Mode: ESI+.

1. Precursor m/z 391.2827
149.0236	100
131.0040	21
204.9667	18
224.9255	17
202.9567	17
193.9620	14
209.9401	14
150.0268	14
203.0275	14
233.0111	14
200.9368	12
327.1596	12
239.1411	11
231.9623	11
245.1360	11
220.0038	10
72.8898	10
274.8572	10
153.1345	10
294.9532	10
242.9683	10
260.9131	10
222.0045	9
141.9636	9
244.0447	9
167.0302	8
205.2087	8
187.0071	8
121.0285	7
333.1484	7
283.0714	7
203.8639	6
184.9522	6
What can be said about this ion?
Ion formula probably C24H39O4+. Some main peaks are unassigned, so the spectrum may be mixed. Eluted at 159 s.

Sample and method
Source given for the study: Homo sapiens
Mass spectrometer: maXis
Preparation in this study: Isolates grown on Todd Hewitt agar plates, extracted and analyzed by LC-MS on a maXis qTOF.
Title: CF Strains Todd Hewitt Agar
Repository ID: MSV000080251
